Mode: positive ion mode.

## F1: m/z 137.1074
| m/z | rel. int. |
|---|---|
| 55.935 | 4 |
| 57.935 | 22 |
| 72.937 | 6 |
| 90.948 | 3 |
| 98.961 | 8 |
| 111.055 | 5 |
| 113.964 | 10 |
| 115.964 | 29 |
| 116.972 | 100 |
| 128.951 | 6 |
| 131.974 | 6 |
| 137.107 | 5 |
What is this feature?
Likely formula C8H12N2 ([M+H]+, ion C8H13N2+). Some main peaks are unassigned, so the spectrum may be mixed. Observed at 467 s.

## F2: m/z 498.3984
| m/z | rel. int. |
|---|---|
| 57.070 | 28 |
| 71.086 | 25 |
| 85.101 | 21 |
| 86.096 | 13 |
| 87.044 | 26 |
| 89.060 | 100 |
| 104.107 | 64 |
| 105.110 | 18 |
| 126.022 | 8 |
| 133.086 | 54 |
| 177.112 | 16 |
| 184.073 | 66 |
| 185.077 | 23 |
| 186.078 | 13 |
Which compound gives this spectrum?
Fragments with one fitting formula: 104.107 C5H14NO+, 89.060 C4H9O2+, 87.044 C4H7O2+, 86.096 C5H12N+, 85.101 C6H13+, 71.086 C5H11+, 57.070 C4H9+. Commonly read as 104.107 (choline), 89.060 (polyethylene glycol unit), though other structures fit. Observed at 325 s.

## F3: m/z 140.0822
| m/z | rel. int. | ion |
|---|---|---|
| 56.050 | 10 | C3H6N+ (loss of C3H4N2O) |
| 58.029 | 14 | C2H4NO+ (loss of C4H6N2) |
| 72.937 | 8 |  |
| 95.060 | 11 | C5H7N2+ (loss of CH3NO) |
| 97.076 | 13 | C5H9N2+ (loss of HNCO) |
| 98.071 | 100 | C4H8N3+ (loss of C2H2O) |
| 99.055 | 17 | C4H7N2O+ (loss of C2H3N) |
| 99.092 | 9 |  |
| 113.964 | 20 |  |
| 116.972 | 24 |  |
| 122.071 | 57 | C6H8N3+ (loss of H2O) |
| 123.092 | 10 |  |
| 131.974 | 11 |  |
| 140.082 | 46 | C6H10N3O+ (precursor) |
Which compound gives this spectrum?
Likely formula C6H9N3O ([M+H]+, ion C6H10N3O+). Observed at 378 s.

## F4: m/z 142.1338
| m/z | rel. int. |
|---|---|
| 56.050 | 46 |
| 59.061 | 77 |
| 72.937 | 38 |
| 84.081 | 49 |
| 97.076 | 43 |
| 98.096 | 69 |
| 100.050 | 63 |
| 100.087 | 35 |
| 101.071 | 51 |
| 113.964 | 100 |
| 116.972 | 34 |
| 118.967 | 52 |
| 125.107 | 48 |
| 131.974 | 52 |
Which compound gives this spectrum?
Likely formula C7H15N3 ([M+H]+, ion C7H16N3+). Observed at 461 s.

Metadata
Source: Mus musculus
Mass spectrometer: Q Exactive
Sample: health: obstructive sleep apnea model; material: feces; medium: high-fat diet; treatment: intermittent hypoxia and hypercapnia; genotype: Ldlr knockout; method: RPLC positive mode Q Exactive; time: age 14 weeks
Study: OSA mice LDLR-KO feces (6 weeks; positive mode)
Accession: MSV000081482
